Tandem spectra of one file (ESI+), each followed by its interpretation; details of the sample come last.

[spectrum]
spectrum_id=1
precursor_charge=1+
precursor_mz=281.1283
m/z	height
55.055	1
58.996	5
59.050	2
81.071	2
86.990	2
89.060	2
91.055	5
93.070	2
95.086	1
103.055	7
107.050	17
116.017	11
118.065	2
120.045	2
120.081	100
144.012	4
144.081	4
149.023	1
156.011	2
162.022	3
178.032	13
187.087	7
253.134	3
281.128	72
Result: Fragments with one fitting formula: 120.081 C8H10N+, 107.050 C7H7O+, 103.055 C8H7+, 91.055 C7H7+. Commonly read as 120.081 (phenylalanine immonium), though other structures fit. Candidate ion formulas, none certain: C17H17N2O2+ 0.26. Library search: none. Retention 2.3 min.

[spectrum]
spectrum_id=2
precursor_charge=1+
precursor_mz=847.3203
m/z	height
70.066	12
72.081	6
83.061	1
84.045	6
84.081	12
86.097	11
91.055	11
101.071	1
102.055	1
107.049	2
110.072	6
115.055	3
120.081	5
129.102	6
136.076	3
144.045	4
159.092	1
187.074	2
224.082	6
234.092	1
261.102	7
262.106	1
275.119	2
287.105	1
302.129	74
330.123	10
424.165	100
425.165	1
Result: Possibly a dimer of the ion at 424.165. Fragments with one fitting formula: 120.081 C8H10N+, 110.072 C5H8N3+, 91.055 C7H7+, 86.097 C5H12N+, 84.081 C5H10N+, 84.045 C4H6NO+, 72.081 C4H10N+, 70.066 C4H8N+. Formula: undetermined. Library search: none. Retention 2.5 min.

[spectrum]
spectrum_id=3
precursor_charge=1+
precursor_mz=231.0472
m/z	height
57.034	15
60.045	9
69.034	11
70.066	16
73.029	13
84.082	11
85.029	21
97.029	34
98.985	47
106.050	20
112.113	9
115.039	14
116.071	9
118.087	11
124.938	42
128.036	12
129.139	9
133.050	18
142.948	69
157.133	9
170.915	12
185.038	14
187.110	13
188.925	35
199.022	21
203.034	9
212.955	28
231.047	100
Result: Losses from the precursor: CH4O to 199.022. Fragments with one fitting formula: 115.039 C5H7O3+, 85.029 C4H5O2+, 73.029 C3H5O2+, 69.034 C4H5O+, 57.034 C3H5O+. Formula: undetermined. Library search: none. Retention 0.4 min.

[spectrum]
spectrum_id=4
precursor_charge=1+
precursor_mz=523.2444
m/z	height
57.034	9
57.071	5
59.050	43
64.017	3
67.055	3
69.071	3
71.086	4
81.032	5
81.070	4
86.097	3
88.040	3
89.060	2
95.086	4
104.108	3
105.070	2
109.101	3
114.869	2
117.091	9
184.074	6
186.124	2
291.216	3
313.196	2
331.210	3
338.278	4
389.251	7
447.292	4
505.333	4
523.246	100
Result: Fragments with one fitting formula: 105.070 C8H9+, 104.108 C5H14NO+, 95.086 C7H11+, 89.060 C4H9O2+, 88.040 C3H6NO2+, 86.097 C5H12N+, 81.070 C6H9+, 71.086 C5H11+, 69.071 C5H9+, 67.055 C5H7+, 59.050 C3H7O+, 57.071 C4H9+, 57.034 C3H5O+. Formula: undetermined. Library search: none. Retention 3.2 min.

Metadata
Species: Mus musculus
MS platform: Q Exactive Plus
Health: healthy
Method: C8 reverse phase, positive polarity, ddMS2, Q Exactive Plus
Treatment: uninfected control
Extract: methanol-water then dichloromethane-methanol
Latitude and longitude as deposited: 35.19 N, 97.44 W
Material: lung tissue
Title: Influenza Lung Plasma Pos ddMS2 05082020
